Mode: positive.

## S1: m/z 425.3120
high: 117.0911 [C6H13O2+]
mid: 175.1330 [C9H19O3+]
low: 99.0805 [C6H11O+], 101.0961, 115.0755 [C6H11O2+], 118.0944, 176.1373, 232.9313, 233.1750 [C12H25O4+], 251.1852
ID: [M+H]+ of C21H44O8; best candidate, uncertain: PPG (7), CC(O)COC(C)COC(C)COC(C)COC(C)COC(C)COC(C)CO. Confidence 0.68. Elutes at 210 s.
Structure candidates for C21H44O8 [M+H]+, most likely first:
- PPG (7), CC(O)COC(C)COC(C)COC(C)COC(C)COC(C)COC(C)CO (0.68)
- CC(O)COCC(C)OCC(C)OCC(C)OCC(C)OCC(C)OCC(C)O (0.07)
- OCCCOCCCOCCCOCCCOCCCOCCCOCCCO (0.06)
- something else (0.19)

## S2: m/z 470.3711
high: 117.0911 [C6H13O2+], 175.1333 [C9H19O3+]
mid: 233.1780 [C15H23NO+•], 425.3191, 447.3544
low: 81.0705, 86.0974, 89.0605, 89.0836, 95.0505, 95.0862, 99.0812, 107.0867, 109.0652, 115.0766, 118.0956, 121.1022, 123.0812, 133.0871, 140.0696, 147.1187, 163.0780, 171.1170, 185.0990, 187.1493, 251.1879, 426.3190
ID: Ion C23H52NO8+, likely [M+NH4]+ of C23H48O8; structure open. A better scan would help confirm this. Confidence 0.72. Elutes at 210 s.
Structure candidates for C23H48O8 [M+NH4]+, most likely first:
- CCOCC(C)OCC(C)OCC(C)OCC(C)OCC(C)OCC(C)OCC(C)O (0.26)
- CCOC(C)COC(C)COC(C)COC(C)COC(C)COC(C)COC(C)CO (0.07)
- COCC(C)OCC(C)OCC(C)OCC(C)OCC(C)OCC(C)OCC(C)OC (0.03)
- something else (0.64)

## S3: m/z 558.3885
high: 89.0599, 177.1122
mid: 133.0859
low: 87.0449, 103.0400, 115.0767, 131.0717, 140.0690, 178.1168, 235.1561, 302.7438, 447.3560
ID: Fragments with one fitting formula: 89.0599 C4H9O2+, 87.0449 C4H7O2+. Possible markers: 89.0599 (polyethylene glycol unit). Elutes at 211 s.

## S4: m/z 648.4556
high: 89.0598 [C4H9O2+], 133.0861 [C6H13O3+]
mid: 87.0443 [C4H7O2+], 177.1123 [C8H17O4+]
low: 90.0641, 117.0922, 131.0720, 134.0909, 140.0698, 178.1168, 283.1790, 447.3509
ID: Ion C30H66NO13+, likely [M+NH4]+ of C30H62O13; structure open. Likely class: Organooxygen compounds. Confidence 0.78. Elutes at 212 s.
Structure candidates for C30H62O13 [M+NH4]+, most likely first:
- CC(CO)OCC(C)OCC(C)OCC(C)OCC(C)OCC(C)OCCOCCOCCOCCOCCOCCO (in silico) (0.10)
- CCCCCCOCCOCCOCCOCCOCCOCCOCCOCCOCCOCCOCCOCCO (0.03)
- something else (0.87)

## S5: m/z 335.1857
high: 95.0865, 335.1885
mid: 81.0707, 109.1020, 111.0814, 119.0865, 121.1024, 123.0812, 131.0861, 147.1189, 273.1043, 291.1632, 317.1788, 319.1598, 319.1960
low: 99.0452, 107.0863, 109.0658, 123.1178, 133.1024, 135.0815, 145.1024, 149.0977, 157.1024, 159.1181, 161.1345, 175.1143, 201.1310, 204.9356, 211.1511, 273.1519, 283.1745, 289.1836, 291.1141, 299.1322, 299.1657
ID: Fragments with one fitting formula: 131.0861 C10H11+, 123.1178 C9H15+, 123.0812 C8H11O+, 119.0865 C9H11+, 111.0814 C7H11O+, 109.1020 C8H13+, 109.0658 C7H9O+, 107.0863 C8H11+, 95.0865 C7H11+, 81.0707 C6H9+. Elutes at 213 s.

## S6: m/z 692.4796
high: 89.0598 [C4H9O2+], 133.0861 [C6H13O3+]
mid: 87.0442 [C4H7O2+], 177.1122 [C8H17O4+]
low: 90.0641, 117.0923, 131.0718, 134.0909, 175.0979, 221.1416, 327.2057
ID: Ion formula probably C32H70NO14+. Likely class: Organooxygen compounds. Confidence 0.67. Elutes at 213 s.
Structure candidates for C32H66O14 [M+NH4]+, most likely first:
- CC(CO)OCC(C)OCC(C)OCC(C)OCC(C)OCC(C)OCCOCCOCCOCCOCCOCCOCCO (in silico) (0.10)
- something else (0.90)

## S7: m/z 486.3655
high: 103.0755 [C5H11O2+], 161.1174 [C8H17O3+]
mid: 117.0913 [C6H13O2+]
low: 101.0598 [C5H9O2+], 104.0796, 107.0868, 131.0718, 219.1598 [C11H23O4+], 447.3568
ID: Ion C23H52NO9+, likely [M+NH4]+ of C23H48O9; structure open. A better scan would help confirm this. Confidence 0.87. Elutes at 216 s.

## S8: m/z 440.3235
high: 115.0755 [C6H11O2+], 117.0911 [C6H13O2+], 175.1331 [C9H19O3+]
mid: 97.0649 [C6H9O+], 131.0705 [C6H11O3+], 233.1751 [C12H25O4+]
low: 75.0451, 89.0606, 99.0804 [C6H11O+], 101.0962 [C6H13O+], 103.0765, 116.0788, 118.0960, 132.0753, 173.1176 [C9H17O3+], 176.1385, 203.0346, 231.1631, 425.3109
ID: Ion C21H46NO8+, likely [M+NH4]+ of C21H42O8; structure open. Likely class: Organooxygen compounds. A better scan would help confirm this. Confidence 0.88. Elutes at 216 s.
Structure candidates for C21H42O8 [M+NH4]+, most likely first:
- CC(O)COC(C)COC(C)COC(C)COC(C)COC(C)COCC1CO1 (in silico) (0.10)
- something else (0.90)

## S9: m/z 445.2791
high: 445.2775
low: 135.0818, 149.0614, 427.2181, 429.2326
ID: Ion formula probably C21H42NaO8+. This ion alone may not settle the call. Elutes at 217 s.

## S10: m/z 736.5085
high: 87.0442 [C4H7O2+], 89.0598 [C4H9O2+], 133.0860 [C6H13O3+]
mid: 131.0714, 177.1125 [C8H17O4+]
low: 98.1157, 117.0918 [C6H13O2+], 134.0907, 164.0111, 265.3030, 403.0823, 447.3523
ID: Ion C34H74NO15+, likely [M+NH4]+ of C34H70O15; structure open. Likely class: Organooxygen compounds. A better scan would help confirm this. Confidence 0.79. Elutes at 217 s.
Structure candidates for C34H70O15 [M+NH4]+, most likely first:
- CCCCCCOCCOCCOCCOCCOCCOCCOCCOCCOCCOCCOCCOCCOCCOCCO (in silico) (0.13)
- something else (0.87)

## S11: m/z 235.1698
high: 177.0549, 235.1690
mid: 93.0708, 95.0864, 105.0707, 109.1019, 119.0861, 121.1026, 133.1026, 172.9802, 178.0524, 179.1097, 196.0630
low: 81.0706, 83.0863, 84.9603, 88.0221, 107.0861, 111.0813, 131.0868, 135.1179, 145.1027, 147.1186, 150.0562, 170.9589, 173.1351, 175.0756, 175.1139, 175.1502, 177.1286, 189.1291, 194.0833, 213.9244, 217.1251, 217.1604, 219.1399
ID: Ion formula C15H23O2+; adduct and structure open. Elutes at 217 s.

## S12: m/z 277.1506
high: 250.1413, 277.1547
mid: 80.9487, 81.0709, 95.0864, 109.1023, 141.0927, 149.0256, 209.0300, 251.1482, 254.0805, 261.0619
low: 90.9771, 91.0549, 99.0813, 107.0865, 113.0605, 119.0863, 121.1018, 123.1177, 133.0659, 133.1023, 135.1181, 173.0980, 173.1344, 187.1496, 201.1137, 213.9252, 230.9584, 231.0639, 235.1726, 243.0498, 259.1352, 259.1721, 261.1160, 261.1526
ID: No annotation. Elutes at 217 s.

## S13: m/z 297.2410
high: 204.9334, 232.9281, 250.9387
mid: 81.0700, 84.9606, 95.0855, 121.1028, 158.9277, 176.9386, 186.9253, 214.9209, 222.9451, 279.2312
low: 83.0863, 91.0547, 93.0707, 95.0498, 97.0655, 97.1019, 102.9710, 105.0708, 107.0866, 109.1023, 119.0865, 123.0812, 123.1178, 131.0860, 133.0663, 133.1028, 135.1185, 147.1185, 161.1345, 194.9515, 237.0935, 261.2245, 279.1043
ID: Reads as inorganic or metal-containing ion. Confidence 0.80. Elutes at 218 s.

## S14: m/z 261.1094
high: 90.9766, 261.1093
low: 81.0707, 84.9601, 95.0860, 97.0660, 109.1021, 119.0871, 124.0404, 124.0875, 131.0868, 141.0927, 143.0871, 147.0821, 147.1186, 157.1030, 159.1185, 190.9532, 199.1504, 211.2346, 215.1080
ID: Ion formula probably C13H18NaO4+. This ion alone may not settle the call. Elutes at 218 s.

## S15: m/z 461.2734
high: 389.2507 [C18H38NaO7+ (C3H4O2 lost)], 461.2735 [C21H42NaO9+ (precursor)]
mid: 390.2542
low: 107.0861 [C8H11+], 119.0863, 121.1021, 123.0813, 133.0657, 145.1024, 159.1183, 163.0405, 445.2837, 447.3536
ID: [M+Na]+ of C21H42O9; a weak lead is CCCCCCOCCOCCOCCOCCOCCOCCOCCC(=O)O or something close to it. Likely class: Carboxylic acids and derivatives. Confidence 0.50. Elutes at 219 s.
Structure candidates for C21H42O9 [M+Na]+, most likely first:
- CCCCCCOCCOCCOCCOCCOCCOCCOCCC(=O)O (0.38)
- CC(O)COC(C)COC(C)COC(C)COC(C)COC(C)COCCC(=O)O (0.17)
- CC(O)COC(C)COC(C)COC(C)COC(C)COC(C)COC(C)C(=O)O (in silico) (0.03)
- something else (0.42)

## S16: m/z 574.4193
high: 89.0598 [C4H9O2+], 133.0859 [C6H13O3+]
mid: 191.1277 [C9H19O4+]
low: 81.0707, 90.0638, 95.0855 [C7H11+], 103.0765, 109.1022, 117.0913 [C6H13O2+], 134.0892, 140.0698, 192.1329, 249.1725, 447.3576
ID: Ion C27H60NO11+, likely [M+NH4]+ of C27H56O11; structure open. Likely class: Organooxygen compounds. Confidence 0.89. Elutes at 219 s.
Structure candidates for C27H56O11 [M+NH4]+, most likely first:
- CC(CO)OCC(C)OCC(C)OCC(C)OCC(C)OCC(C)OCC(C)OCCOCCOCCO (in silico) (0.14)
- something else (0.86)

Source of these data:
Organism: Zea mays
Mass spectrometer: Q-Exactive
Preparation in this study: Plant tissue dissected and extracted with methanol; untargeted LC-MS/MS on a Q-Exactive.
Treatment: untreated control
Material: corn plant tissue
Extract: methanol
Project: Corn-Bacillus Interaction V
Accession: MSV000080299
